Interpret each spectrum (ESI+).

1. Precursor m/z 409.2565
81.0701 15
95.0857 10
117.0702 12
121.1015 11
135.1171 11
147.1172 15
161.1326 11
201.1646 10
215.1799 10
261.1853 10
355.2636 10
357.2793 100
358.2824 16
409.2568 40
Tentative composition C21H38NaO6+. Another ion of the same compound would help confirm this. Much of the strong signal is not assigned to this ion. It comes off at 4.6 min.

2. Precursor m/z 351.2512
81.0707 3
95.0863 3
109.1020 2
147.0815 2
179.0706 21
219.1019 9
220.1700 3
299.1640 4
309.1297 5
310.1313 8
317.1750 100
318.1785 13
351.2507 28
Ion formula C19H36NaO4+; adduct and structure open. A better scan would help confirm this. Much of the strong signal is not assigned to this ion. It comes off at 4.6 min.

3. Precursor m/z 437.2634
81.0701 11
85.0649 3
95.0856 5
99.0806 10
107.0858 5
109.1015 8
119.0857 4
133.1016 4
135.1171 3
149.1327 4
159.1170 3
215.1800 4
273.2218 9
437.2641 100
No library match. Formula: undetermined. Small ions: 159.1170 C12H15+, 149.1327 C11H17+, 135.1171 C10H15+, 133.1016 C10H13+, 119.0857 C9H11+, 109.1015 C8H13+, 107.0858 C8H11+, 99.0806 C6H11O+, 95.0856 C7H11+, 85.0649 C5H9O+, 81.0701 C6H9+. It comes off at 4.6 min.

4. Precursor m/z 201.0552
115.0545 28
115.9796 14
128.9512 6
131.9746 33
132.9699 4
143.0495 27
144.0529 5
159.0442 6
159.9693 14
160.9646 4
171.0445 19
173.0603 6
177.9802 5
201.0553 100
Ion formula C12H9O3+; adduct and structure open. It comes off at 4.6 min.

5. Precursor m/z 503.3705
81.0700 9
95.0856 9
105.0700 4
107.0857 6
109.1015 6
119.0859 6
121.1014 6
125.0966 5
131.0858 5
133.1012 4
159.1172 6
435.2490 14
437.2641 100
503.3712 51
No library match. Formula: undetermined. Small ions: 159.1172 C12H15+, 125.0966 C8H13O+, 121.1014 C9H13+, 119.0859 C9H11+, 109.1015 C8H13+, 107.0857 C8H11+, 95.0856 C7H11+, 81.0700 C6H9+. It comes off at 4.6 min.

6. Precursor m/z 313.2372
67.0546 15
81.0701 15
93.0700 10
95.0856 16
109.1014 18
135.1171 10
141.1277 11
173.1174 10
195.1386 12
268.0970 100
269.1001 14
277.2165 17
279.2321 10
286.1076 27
Tentative composition C18H33O4+. Much of the strong signal is not assigned to this ion. It comes off at 4.6 min.

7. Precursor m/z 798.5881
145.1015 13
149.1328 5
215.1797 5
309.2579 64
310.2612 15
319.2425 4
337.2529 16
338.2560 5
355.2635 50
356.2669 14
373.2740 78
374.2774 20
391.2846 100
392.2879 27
[2M+NH4]+ of C24H38O4; a weak lead is 12-Ketolithocholic acid, CC(CCC(=O)O)C1CCC2C3CCC4CC(O)CCC4(C)C3CC(=O)C12C or something close to it. Another ion of the same compound would help confirm this. It comes off at 4.7 min.
Assigned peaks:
- 145.1015 C11H13+
- 149.1328 C11H17+
- 215.1797 C16H23+
- 309.2579 C23H33+
- 319.2425 C24H31+
- 337.2529 C24H33O+
- 355.2635 C24H35O2+
- 373.2740 C24H37O3+
- 391.2846 C24H39O4+

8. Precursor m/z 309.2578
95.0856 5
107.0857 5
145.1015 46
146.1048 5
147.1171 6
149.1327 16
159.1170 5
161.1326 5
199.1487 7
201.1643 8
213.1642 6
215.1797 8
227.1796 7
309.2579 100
Tentative composition C23H33+. Possibly formed in the source. It comes off at 4.7 min.
Assigned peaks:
- 95.0856 C7H11+
- 107.0857 C8H11+
- 145.1015 C11H13+
- 147.1171 C11H15+
- 149.1327 C11H17+
- 159.1170 C12H15+
- 161.1326 C12H17+
- 199.1487 C15H19+
- 201.1643 C15H21+
- 213.1642 C16H21+ (C7H12 lost)
- 215.1797 C16H23+ (C7H10 lost)
- 227.1796 C17H23+ (C6H10 lost)
- 309.2579 C23H33+ precursor

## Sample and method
Organism or sample type: Homo sapiens
Mass spectrometer: Q Exactive
Preparation in this study: Feces extracted with methanol-water (1:1), sulfadimethoxine internal standard; reverse phase C18 LC, Q Exactive, electrospray positive mode.
Method: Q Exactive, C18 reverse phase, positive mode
Treatment: vegan diet
Material form: lyophilized
Material: feces
Extract: methanol-water (1:1)
Dataset: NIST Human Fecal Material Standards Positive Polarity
